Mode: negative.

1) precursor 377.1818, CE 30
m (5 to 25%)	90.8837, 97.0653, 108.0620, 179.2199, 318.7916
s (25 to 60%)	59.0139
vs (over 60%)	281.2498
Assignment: Ion formula probably C17H29O9-. A better scan would help confirm this. Some main peaks are unassigned, so the spectrum may be mixed. The spectrum may be mixed. RT 302 s.

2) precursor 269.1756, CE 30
s (25 to 60%)	113.0617 [C6H9O2- loss of C9H16O2], 229.2280
vs (over 60%)	72.9930 [C2HO3- loss of C13H24O], 269.1778 [precursor]
Assignment: Ion formula probably C15H25O4-. A better scan would help confirm this. The spectrum may be mixed. RT 302 s.

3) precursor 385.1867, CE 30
s (25 to 60%)	113.0615 [C6H9O2-], 214.8246, 325.1174
vs (over 60%)	59.0138 [C2H3O2-]
Assignment: Ion formula probably C19H29O8-. The spectrum may be mixed. RT 302 s.

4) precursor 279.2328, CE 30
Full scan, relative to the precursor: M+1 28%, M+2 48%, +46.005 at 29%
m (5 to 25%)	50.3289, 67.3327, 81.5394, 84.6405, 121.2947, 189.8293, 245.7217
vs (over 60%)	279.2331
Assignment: Ion formula probably C18H31O2-. A better scan would help confirm this. RT 303 s.

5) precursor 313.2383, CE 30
m (5 to 25%)	73.0293 [C3H5O2-], 87.0089 [C3H3O3-], 118.8712, 119.9722, 201.2445
vs (over 60%)	59.0139 [C2H3O2-], 313.2394 [precursor]
Assignment: Ion formula probably C18H33O4-. The spectrum may be mixed. RT 303 s.

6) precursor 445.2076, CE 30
m (5 to 25%)	80.9470, 181.8572
s (25 to 60%)	87.0088 [C3H3O3-], 281.2494, 363.2540
vs (over 60%)	59.0139 [C2H3O2-]
Assignment: Ion formula probably C21H33O10-. Another ion of the same compound would help confirm this. The spectrum may be mixed. RT 303 s.

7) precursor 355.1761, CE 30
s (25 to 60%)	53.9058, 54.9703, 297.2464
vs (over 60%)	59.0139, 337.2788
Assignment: Ion formula probably C18H27O7-. A better scan would help confirm this. Some main peaks are unassigned, so the spectrum may be mixed. The spectrum may be mixed. RT 303 s.

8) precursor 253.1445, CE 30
s (25 to 60%)	171.1029 [C9H15O3- loss of C5H6O]
vs (over 60%)	209.1553 [C13H21O2- loss of CO2]
Assignment: Ion C14H21O4-, likely [M-H]- of C14H22O4; structure open. The spectrum may be mixed. RT 305 s.
Ranked candidates for C14H22O4 [M-H]-: 0.14 C=C1C(=O)OC(CCCCCCCC)C1C(=O)O; 0.86 something else

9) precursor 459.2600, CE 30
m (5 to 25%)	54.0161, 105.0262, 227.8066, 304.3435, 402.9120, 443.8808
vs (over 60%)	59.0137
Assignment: Ion formula probably C23H39O9-. A better scan would help confirm this. Some main peaks are unassigned, so the spectrum may be mixed. The spectrum may be mixed. RT 305 s.

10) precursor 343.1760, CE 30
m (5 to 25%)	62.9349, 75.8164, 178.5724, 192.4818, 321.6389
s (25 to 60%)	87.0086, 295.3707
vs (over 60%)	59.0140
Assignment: The ion is C17H27O7-. Some main peaks are unassigned, so the spectrum may be mixed. The spectrum may be mixed. RT 305 s.

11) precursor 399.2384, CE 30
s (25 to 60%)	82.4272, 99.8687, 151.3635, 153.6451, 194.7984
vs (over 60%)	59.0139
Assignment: The ion is C21H35O7-. Some main peaks are unassigned, so the spectrum may be mixed. The spectrum may be mixed. RT 305 s.

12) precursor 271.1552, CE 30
s (25 to 60%)	97.0661 [C6H9O- loss of C8H14O4], 173.8248, 183.1024 [C10H15O3- loss of C4H8O2]
vs (over 60%)	59.0138 [C2H3O2-], 87.0088 [C3H3O3- loss of C11H20O2], 213.1502 [C12H21O3- loss of C2H2O2], 253.1101
Assignment: The ion is C14H23O5-. A better scan would help confirm this. The spectrum may be mixed. RT 305 s.

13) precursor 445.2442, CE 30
m (5 to 25%)	97.0667 [C6H9O-], 143.3463
vs (over 60%)	59.0139 [C2H3O2-]
Assignment: Ion formula probably C22H37O9-. A better scan would help confirm this. The spectrum may be mixed. RT 305 s.

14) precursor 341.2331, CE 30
s (25 to 60%)	83.0511 [C5H7O-], 87.0092 [C3H3O3-], 112.9860, 272.3013, 281.2470
vs (over 60%)	59.0137 [C2H3O2-], 341.2332 [precursor]
Assignment: Ion formula probably C19H33O5-. The spectrum may be mixed. RT 305 s.

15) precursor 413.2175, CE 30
m (5 to 25%)	56.2984
s (25 to 60%)	53.4526, 80.6523, 413.2214 [precursor]
vs (over 60%)	59.0140 [C2H3O2-]
Assignment: Ion formula probably C21H33O8-. A better scan would help confirm this. The spectrum may be mixed. RT 305 s.

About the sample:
Sample origin: Caenorhabditis elegans
Mass spectrometer: Thermo Orbitrap ID-X Tribrid
Preparation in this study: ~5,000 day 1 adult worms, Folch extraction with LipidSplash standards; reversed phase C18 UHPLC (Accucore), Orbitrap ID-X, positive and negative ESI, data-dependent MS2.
This injection: genotype: osm-8(dr170) mutant; method: negative mode lipidomics, C18; time: day 1 adult; medium: NGM plates with OP50, 51 mM NaCl; material: whole worms (day 1 adults)
Data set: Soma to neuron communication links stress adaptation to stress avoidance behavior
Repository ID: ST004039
